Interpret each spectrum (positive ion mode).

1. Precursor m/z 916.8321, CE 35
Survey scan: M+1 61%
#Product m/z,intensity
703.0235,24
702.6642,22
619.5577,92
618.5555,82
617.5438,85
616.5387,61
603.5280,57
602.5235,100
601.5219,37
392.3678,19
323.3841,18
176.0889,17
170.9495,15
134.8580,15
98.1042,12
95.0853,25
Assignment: Composition C58H110NO6+; not identified further. Retention time: 12.6 min.

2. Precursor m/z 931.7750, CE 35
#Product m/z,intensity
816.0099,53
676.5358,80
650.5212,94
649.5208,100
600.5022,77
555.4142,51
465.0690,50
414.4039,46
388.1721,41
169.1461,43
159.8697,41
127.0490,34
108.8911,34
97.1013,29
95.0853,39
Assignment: Composition C59H104NaO6+; not identified further. Another ion of the same compound would help confirm this. The spectrum may be mixed. Retention time: 12.6 min.

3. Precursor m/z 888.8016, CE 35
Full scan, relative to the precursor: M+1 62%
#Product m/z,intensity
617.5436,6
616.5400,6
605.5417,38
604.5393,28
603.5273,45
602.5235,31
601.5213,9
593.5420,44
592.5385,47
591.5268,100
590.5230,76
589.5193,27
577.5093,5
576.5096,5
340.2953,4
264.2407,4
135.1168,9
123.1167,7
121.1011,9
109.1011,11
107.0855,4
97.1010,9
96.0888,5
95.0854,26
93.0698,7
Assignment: Composition C56H106NO6+; not identified further. Retention time: 12.7 min.

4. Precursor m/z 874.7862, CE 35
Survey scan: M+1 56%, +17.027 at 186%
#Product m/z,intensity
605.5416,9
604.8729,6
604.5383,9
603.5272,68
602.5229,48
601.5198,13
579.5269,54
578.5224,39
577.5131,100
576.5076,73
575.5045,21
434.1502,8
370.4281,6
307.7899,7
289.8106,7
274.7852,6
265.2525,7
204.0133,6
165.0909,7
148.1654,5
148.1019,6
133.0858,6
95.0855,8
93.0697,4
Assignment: Composition C55H104NO6+; not identified further. Retention time: 12.7 min.

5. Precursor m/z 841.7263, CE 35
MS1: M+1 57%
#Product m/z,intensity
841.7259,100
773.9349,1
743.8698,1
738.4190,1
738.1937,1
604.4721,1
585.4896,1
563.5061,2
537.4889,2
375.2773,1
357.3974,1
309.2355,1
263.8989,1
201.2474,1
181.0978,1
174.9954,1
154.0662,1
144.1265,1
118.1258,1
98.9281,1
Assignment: Composition C52H98NaO6+; not identified further. This scan alone may not settle the call. Retention time: 12.7 min.

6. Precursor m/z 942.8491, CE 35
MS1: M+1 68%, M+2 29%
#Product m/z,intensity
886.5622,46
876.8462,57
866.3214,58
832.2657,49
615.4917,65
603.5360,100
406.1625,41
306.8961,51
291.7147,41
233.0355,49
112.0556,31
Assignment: Ion C60H112NO6+, likely [M+NH4]+ of C60H108O6; structure open. Much of the strong signal is not assigned to this ion. Retention time: 12.7 min.

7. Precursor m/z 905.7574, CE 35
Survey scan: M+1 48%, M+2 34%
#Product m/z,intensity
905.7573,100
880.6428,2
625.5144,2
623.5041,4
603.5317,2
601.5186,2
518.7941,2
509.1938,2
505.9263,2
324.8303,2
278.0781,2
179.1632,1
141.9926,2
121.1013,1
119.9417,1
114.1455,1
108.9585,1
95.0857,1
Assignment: Ion formula probably C59H101O6+. This scan alone may not settle the call. Retention time: 12.7 min.

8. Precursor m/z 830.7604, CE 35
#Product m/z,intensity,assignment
573.4878,100,C37H65O4+
547.4726,16,C35H63O4+
545.4562,18,C35H61O4+
311.2958,14,
240.7354,10,
218.1166,11,C13H16NO2+
215.0186,10,
211.2059,9,C14H27O+
120.1403,7,
95.0853,6,C7H11+
90.9492,7,
89.0597,5,
Assignment: Ion C53H100NO5+, likely [M+NH4]+ of C53H96O5; structure open. Retention time: 12.7 min.

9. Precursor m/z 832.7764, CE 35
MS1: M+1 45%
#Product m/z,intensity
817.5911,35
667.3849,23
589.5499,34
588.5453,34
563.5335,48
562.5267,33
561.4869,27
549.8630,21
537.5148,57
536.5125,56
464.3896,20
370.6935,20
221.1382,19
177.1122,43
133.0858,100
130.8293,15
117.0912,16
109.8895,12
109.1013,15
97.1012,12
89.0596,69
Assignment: Composition C53H102NO5+; not identified further. This scan alone may not settle the call. Retention time: 12.7 min.

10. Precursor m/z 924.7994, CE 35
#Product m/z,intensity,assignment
891.9431,46,
708.1002,54,
625.5200,79,C41H69O4+
603.5355,85,C39H71O4+
577.5170,77,C37H69O4+
395.9439,36,
380.8695,37,
377.7294,40,
310.1288,33,C15H20NO6+
289.9677,36,
265.9026,37,
220.1727,40,
177.1120,40,
160.9801,33,
138.0389,26,
133.0856,100,
114.0622,29,
104.9963,21,
Assignment: Ion formula probably C59H106NO6+. Class: Glycerolipids. Retention time: 12.7 min.

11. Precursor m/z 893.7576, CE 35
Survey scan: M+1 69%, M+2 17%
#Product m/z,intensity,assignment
826.3831,17,
626.5209,43,
624.5065,25,C39H69NaO4+•
614.5193,31,
612.5048,100,
611.5015,42,
602.5211,20,
592.5378,24,
590.5225,69,
589.5193,48,C38H69O4+
439.7626,16,
415.7220,19,
404.0201,16,
403.8505,18,
276.9351,15,
247.2415,18,C18H31+
130.0317,12,
121.1009,18,C9H13+
116.8641,14,
109.1010,22,C8H13+
108.9468,9,
107.0854,13,C8H11+
99.9197,9,
97.1011,17,C7H13+
95.0854,48,C7H11+
93.0696,17,C7H9+
Assignment: Composition C56H102NaO6+; not identified further. Class: Glycerolipids. Another ion of the same compound would help confirm this. Retention time: 12.7 min.

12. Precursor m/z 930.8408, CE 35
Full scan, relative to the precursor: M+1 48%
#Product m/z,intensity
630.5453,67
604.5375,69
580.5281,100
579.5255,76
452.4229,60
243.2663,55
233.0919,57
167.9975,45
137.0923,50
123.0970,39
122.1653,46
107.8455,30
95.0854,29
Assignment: Composition C59H110NO6+; not identified further. The selected precursor is its M+2 isotope peak. Retention time: 12.7 min.

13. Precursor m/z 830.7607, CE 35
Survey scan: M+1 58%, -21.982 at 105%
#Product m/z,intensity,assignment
573.4879,100,C37H65O4+
547.4730,31,C35H63O4+
95.0854,5,C7H11+
Assignment: Ion formula probably C53H100NO5+. Retention time: 12.6 min.

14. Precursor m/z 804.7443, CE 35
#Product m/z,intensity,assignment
547.4723,100,C35H63O4+
521.4553,9,C33H61O4+
519.4401,24,C33H59O4+
461.7100,9,
337.1948,8,
276.9290,7,
241.2160,7,C15H29O2+
236.7901,6,
177.1122,8,
166.1404,6,
133.0858,16,
132.8434,4,
123.1170,5,C9H15+
109.1011,4,C8H13+
104.0604,5,
103.0389,5,C4H7O3+
95.0855,9,C7H11+
93.0699,5,C7H9+
89.0595,16,
Assignment: Ion C51H98NO5+, likely [M+NH4]+ of C51H94O5; structure open. Class: Glycerolipids. Retention time: 12.6 min.

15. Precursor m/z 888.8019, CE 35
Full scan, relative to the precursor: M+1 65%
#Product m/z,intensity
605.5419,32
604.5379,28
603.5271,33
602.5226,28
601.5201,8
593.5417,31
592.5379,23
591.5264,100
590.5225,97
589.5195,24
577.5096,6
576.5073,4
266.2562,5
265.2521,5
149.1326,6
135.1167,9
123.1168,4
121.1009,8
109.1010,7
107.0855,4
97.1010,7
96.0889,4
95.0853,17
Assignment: Composition C56H106NO6+; not identified further. Retention time: 12.6 min.

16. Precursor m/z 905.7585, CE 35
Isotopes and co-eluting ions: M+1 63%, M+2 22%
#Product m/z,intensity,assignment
905.7573,100,precursor
729.0099,1,
623.5023,4,C41H67O4+
621.4854,1,C41H65O4+
603.5302,2,
601.5198,2,C39H69O4+
261.9220,1,
257.0964,1,C19H13O+
226.7906,1,
134.0217,1,
133.0857,2,
131.9487,1,
124.0606,1,
109.1004,1,C8H13+
97.1009,1,C7H13+
95.0853,2,C7H11+
Assignment: Ion formula probably C59H101O6+. This scan alone may not settle the call. Retention time: 12.6 min.

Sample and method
Organism: Homo sapiens
MS platform: Obitrap ID-X Tribrid
Clinical group: deceased body donor
Material: tibial bone
Method: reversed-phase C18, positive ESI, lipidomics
Time: 2-10 days (fresh, pre-placement)
Decomposition stage: Fresh
Project: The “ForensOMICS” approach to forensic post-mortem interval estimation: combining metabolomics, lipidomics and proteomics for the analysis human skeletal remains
